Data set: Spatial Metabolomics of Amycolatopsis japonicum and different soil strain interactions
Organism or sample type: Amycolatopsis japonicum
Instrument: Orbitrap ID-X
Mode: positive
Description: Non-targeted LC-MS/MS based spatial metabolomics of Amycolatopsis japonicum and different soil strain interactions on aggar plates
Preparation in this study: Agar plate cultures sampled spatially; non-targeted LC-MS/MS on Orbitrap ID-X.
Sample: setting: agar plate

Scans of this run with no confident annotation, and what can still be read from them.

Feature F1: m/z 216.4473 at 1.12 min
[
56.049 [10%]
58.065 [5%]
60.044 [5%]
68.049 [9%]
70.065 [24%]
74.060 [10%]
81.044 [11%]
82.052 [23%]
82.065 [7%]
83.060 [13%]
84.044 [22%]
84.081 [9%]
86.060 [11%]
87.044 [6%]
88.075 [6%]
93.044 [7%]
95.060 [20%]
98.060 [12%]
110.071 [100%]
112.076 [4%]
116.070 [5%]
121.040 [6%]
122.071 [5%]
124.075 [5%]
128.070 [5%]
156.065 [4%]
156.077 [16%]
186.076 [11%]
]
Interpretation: No confident match or formula.

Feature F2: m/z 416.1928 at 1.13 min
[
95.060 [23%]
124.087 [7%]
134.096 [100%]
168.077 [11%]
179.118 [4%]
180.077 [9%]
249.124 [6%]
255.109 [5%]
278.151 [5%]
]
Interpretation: Best ion formula, uncertain: C20H26N5O5+.
Fragment ions: m/z 255.109 C10H15N4O4+; m/z 249.124 C13H17N2O3+; m/z 180.077 C8H10N3O2+; m/z 179.118 C10H15N2O+; m/z 168.077 C7H10N3O2+; m/z 134.096 C9H12N+; m/z 124.087 C6H10N3+; m/z 95.060 C5H7N2+

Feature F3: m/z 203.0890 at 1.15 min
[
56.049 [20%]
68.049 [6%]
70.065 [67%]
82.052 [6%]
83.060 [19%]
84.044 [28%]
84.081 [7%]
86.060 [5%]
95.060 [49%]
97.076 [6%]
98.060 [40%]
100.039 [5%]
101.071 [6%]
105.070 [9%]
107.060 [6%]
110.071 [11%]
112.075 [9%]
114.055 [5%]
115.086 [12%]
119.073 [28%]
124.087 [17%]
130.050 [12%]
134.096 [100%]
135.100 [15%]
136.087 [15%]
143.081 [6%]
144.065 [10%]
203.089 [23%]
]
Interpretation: Low-mass fragments fit 144.065 C6H10NO3+, 143.081 C6H11N2O2+, 136.087 C7H10N3+, 130.050 C5H8NO3+, 124.087 C6H10N3+, 112.075 C6H10NO+, 110.071 C5H8N3+, 107.060 C6H7N2+, 105.070 C8H9+, 101.071 C4H9N2O+, 98.060 C5H8NO+, 97.076 C5H9N2+, 95.060 C5H7N2+, 86.060 C4H8NO+, 84.081 C5H10N+, 84.044 C4H6NO+, 83.060 C4H7N2+, 70.065 C4H8N+, 68.049 C4H6N+, 56.049 C3H6N+.

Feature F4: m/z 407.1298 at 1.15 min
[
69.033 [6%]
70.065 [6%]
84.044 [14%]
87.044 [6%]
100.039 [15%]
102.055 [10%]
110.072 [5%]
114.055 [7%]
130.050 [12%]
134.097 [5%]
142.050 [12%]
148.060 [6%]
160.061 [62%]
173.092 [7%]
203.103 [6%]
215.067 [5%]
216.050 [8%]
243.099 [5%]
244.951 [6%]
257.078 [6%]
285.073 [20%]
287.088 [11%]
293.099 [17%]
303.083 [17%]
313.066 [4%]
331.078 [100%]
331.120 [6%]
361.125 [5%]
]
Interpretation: Low-mass fragments fit 173.092 C7H13N2O3+, 160.061 C6H10NO4+, 148.060 C5H10NO4+, 142.050 C6H8NO3+, 130.050 C5H8NO3+, 114.055 C5H8NO2+, 102.055 C4H8NO2+, 100.039 C4H6NO2+, 87.044 C4H7O2+, 84.044 C4H6NO+, 70.065 C4H8N+, 69.033 C4H5O+. Formula candidates: C16H27N2O6S2+, score 0.25.

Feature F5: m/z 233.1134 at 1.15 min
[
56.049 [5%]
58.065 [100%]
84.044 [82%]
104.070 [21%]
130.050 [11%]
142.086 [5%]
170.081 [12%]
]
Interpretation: [M+H]+ of C9H16N2O5, probably gamma-Glutamyl-2-aminobutyric acid, CCC(NC(=O)CCC(N)C(=O)O)C(=O)O. Likely class: Carboxylic acids and derivatives.
Chance of each structure for C9H16N2O5 [M+H]+: gamma-Glutamyl-2-aminobutyric acid, CCC(NC(=O)CCC(N)C(=O)O)C(=O)O (83%); none of these (17%)
Fragment ions: m/z 170.081 C8H12NO3+ (loss of CH5NO2); m/z 142.086 C7H12NO2+ (loss of C2H5NO3); m/z 130.050 C5H8NO3+; m/z 104.070 C4H10NO2+; m/z 84.044 C4H6NO+; m/z 58.065 C3H8N+; m/z 56.049 C3H6N+

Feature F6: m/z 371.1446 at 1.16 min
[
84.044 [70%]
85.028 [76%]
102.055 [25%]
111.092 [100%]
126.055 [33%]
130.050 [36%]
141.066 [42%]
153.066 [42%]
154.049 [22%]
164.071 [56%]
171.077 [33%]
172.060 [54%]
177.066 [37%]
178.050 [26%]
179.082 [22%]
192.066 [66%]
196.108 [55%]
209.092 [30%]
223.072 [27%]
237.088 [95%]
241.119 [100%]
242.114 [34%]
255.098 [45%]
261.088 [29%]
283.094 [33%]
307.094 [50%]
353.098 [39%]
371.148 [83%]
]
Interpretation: Neutral losses: C6H10O5 to 209.092. Low-mass fragments fit 172.060 C7H10NO4+, 154.049 C7H8NO3+, 153.066 C7H9N2O2+, 141.066 C6H9N2O2+, 130.050 C5H8NO3+, 126.055 C6H8NO2+, 111.092 C6H11N2+, 102.055 C4H8NO2+, 85.028 C4H5O2+, 84.044 C4H6NO+.

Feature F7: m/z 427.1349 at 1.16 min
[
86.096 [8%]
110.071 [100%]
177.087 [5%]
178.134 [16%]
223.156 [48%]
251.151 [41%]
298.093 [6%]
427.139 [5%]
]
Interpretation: Low-mass fragments fit 110.071 C5H8N3+, 86.096 C5H12N+.

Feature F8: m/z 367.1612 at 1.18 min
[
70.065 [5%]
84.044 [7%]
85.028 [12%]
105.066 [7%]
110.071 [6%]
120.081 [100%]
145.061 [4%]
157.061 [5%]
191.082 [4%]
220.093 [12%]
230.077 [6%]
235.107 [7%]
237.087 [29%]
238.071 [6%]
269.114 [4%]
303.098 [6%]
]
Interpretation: Best ion formula, uncertain: C16H23N4O6+.
Fragment ions: m/z 303.098 C15H15N2O5+ (loss of CH8N2O); m/z 269.114 C12H17N2O5+ (loss of C4H6N2O); m/z 238.071 C11H12NO5+; m/z 237.087 C11H13N2O4+; m/z 235.107 C12H15N2O3+; m/z 230.077 C8H12N3O5+; m/z 220.093 C7H14N3O5+; m/z 191.082 C10H11N2O2+; m/z 157.061 C6H9N2O3+; m/z 145.061 C5H9N2O3+; m/z 120.081 C8H10N+; m/z 110.071 C5H8N3+; m/z 105.066 C3H9N2O2+; m/z 85.028 C4H5O2+; m/z 84.044 C4H6NO+; m/z 70.065 C4H8N+
